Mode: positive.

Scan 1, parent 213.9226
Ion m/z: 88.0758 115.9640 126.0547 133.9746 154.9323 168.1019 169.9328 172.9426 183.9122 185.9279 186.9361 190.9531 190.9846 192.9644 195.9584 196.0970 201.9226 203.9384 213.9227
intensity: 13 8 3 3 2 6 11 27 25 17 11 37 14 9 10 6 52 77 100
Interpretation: Reads as inorganic or metal-containing ion. Observed at 1.1 min.

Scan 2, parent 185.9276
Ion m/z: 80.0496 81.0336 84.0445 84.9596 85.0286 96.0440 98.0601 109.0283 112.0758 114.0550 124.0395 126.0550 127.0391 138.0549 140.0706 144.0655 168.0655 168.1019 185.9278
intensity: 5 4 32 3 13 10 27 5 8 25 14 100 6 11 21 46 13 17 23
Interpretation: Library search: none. No formula scored well. Observed at 1.1 min.

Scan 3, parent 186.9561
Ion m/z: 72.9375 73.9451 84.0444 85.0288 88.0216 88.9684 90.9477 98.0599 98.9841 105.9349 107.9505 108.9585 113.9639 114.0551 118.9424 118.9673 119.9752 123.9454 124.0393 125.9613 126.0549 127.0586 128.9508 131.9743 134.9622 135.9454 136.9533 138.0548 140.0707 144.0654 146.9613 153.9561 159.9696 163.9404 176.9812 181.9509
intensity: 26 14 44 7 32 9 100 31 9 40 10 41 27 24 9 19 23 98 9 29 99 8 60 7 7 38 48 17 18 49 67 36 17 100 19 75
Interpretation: Reads as inorganic or metal-containing ion. Observed at 1.2 min.

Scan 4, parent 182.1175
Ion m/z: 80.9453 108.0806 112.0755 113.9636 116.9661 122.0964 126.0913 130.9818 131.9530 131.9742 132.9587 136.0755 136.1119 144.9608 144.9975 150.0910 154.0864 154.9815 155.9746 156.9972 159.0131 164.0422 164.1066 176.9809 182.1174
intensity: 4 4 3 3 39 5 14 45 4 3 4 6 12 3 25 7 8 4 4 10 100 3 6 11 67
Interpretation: Best ion formula, uncertain: C10H16NO2+. Another ion of the same compound would help confirm this. Much of the strong signal is not assigned to this ion. Observed at 1.3 min.

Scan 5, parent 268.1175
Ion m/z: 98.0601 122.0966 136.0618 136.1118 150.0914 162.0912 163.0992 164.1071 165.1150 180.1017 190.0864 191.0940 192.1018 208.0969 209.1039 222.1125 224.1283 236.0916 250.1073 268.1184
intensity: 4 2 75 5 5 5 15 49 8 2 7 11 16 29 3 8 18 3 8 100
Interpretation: C13H18NO5+; most likely C13H17NO5 as [M+H]+. No structure assigned. Observed at 1.3 min.
Peak assignments: m/z 98.0601 C5H8NO+; m/z 136.1118 C9H14N+; m/z 150.0914 C9H12NO+; m/z 162.0912 C10H12NO+; m/z 163.0992 C10H13NO+•; m/z 164.1071 C10H14NO+; m/z 165.1150 C10H15NO+•; m/z 190.0864 C11H12NO2+ (C2H6O3 lost); m/z 191.0940 C11H13NO2+•; m/z 192.1018 C11H14NO2+ (C2H4O3 lost); m/z 208.0969 C11H14NO3+ (C2H4O2 lost); m/z 222.1125 C12H16NO3+ (CH2O2 lost); m/z 224.1283 C12H18NO3+ (CO2 lost); m/z 250.1073 C13H16NO4+ (H2O lost); m/z 268.1184 C13H18NO5+ (precursor)

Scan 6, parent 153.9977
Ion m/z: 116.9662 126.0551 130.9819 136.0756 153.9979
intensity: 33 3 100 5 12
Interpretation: Reads as inorganic or metal-containing ion. Observed at 1.5 min.

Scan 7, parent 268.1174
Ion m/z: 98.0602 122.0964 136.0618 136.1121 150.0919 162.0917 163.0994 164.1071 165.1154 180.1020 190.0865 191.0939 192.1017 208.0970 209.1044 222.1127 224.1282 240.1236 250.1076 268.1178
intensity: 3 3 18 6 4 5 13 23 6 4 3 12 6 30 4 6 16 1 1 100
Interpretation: C13H18NO5+; most likely C13H17NO5 as [M+H]+. No structure assigned. Observed at 1.8 min.
Peak assignments: m/z 98.0602 C5H8NO+; m/z 122.0964 C8H12N+; m/z 136.1121 C9H14N+; m/z 150.0919 C9H12NO+; m/z 162.0917 C10H12NO+; m/z 163.0994 C10H13NO+•; m/z 164.1071 C10H14NO+; m/z 165.1154 C10H15NO+•; m/z 180.1020 C10H14NO2+ (C3H4O3 lost); m/z 190.0865 C11H12NO2+ (C2H6O3 lost); m/z 191.0939 C11H13NO2+•; m/z 192.1017 C11H14NO2+ (C2H4O3 lost); m/z 208.0970 C11H14NO3+ (C2H4O2 lost); m/z 209.1044 C11H15NO3+•; m/z 222.1127 C12H16NO3+ (CH2O2 lost); m/z 224.1282 C12H18NO3+ (CO2 lost); m/z 250.1076 C13H16NO4+ (H2O lost); m/z 268.1178 C13H18NO5+ (precursor)

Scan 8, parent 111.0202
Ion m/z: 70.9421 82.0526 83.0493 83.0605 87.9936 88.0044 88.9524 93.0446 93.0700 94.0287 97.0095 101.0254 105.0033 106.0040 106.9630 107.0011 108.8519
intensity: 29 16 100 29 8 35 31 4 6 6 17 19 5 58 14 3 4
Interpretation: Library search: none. No formula scored well. Observed at 2.7 min.

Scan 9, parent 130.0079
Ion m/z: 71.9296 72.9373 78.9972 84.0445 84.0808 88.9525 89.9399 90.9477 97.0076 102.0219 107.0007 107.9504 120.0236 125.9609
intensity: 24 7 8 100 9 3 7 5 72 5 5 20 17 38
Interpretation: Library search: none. No formula scored well. Observed at 3.3 min.

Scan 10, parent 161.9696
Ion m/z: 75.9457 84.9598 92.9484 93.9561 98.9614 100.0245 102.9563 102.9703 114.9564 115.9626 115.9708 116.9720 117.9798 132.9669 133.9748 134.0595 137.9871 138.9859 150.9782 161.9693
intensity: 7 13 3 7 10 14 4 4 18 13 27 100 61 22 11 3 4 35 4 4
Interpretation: Reads as inorganic or metal-containing ion. Observed at 5.3 min.

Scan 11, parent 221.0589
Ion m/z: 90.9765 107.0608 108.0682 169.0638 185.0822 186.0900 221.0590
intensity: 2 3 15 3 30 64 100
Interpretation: C10H10ClN4+; most likely C10H9ClN4 as [M+H]+. No structure assigned. Observed at 6.1 min.
Peak assignments: m/z 107.0608 C6H7N2+; m/z 108.0682 C6H8N2+•; m/z 185.0822 C10H9N4+ (HCl lost); m/z 186.0900 C10H10N4+•; m/z 221.0590 C10H10ClN4+ (precursor)
Candidates for C10H9ClN4 [M+H]+, with the chance of each: 4-N-(6-chloropyridazin-3-yl)benzene-1,4-diamine, Nc1ccc(Nc2ccc(Cl)nn2)cc1 (0.22); Nc1ccc(Nc2nccc(Cl)n2)cc1 (in silico) (0.03); something else (0.75)

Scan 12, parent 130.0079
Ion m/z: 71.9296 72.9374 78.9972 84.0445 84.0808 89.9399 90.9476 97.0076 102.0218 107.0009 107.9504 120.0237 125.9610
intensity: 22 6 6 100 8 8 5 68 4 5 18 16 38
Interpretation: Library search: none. No formula scored well. Observed at 6.7 min.

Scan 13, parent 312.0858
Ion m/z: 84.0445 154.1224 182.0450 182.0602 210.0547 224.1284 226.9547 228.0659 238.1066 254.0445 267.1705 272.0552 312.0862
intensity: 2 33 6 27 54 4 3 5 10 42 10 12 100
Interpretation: Best ion formula, uncertain: C17H14NO5+. Observed at 7.7 min.
Peak assignments: m/z 84.0445 C4H6NO+; m/z 182.0450 C8H8NO4+; m/z 182.0602 C12H8NO+; m/z 210.0547 C13H8NO2+; m/z 228.0659 C13H10NO3+ (C4H4O2 lost); m/z 254.0445 C14H8NO4+ (C3H6O lost); m/z 272.0552 C14H10NO5+ (C3H4 lost); m/z 312.0862 C17H14NO5+ (precursor)
Candidates for C17H13NO5 [M+H]+, with the chance of each: CC1(C)OC(=O)C(=Cc2cc3[nH]c4ccccc4c3o2)C(=O)O1 (in silico) (0.13); something else (0.87)

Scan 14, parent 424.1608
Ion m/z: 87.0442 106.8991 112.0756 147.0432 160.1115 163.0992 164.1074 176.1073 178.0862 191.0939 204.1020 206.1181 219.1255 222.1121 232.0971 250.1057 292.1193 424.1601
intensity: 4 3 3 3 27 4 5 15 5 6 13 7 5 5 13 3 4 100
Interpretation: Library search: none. Tentative formulas, best first: C20H26NO9+ 0.83. If C20H26NO9+: fragments: 232.0971 C13H14NO3+, 222.1121 C12H16NO3+, 206.1181 C12H16NO2+, 204.1020 C12H14NO2+, 178.0862 C10H12NO2+, 176.1073 C11H14NO+, 164.1074 C10H14NO+, 160.1115 C11H14N+, 147.0432 C9H7O2+, 87.0442 C4H7O2+. Mass differences fit C5H8O4 to 292.1193. Observed at 7.9 min.

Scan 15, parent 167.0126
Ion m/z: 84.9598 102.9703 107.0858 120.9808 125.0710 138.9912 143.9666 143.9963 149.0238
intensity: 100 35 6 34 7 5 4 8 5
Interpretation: Reads as inorganic or metal-containing ion. Observed at 7.9 min.

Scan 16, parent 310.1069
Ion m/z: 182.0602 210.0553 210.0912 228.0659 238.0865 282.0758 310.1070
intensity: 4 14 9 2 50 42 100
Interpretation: Best ion formula, uncertain: C18H16NO4+. Observed at 8.1 min.
Peak assignments: m/z 182.0602 C12H8NO+; m/z 210.0553 C13H8NO2+; m/z 210.0912 C14H12NO+; m/z 238.0865 C15H12NO2+ (C3H4O2 lost); m/z 282.0758 C16H12NO4+ (C2H4 lost); m/z 310.1070 C18H16NO4+ (precursor)

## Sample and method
Mass spectrometer: Q Exactive
Sample: run type: pooled QC; method: Scherzo column, positive ESI, Q Exactive
Project: Tomato Endophyte Positive Mode
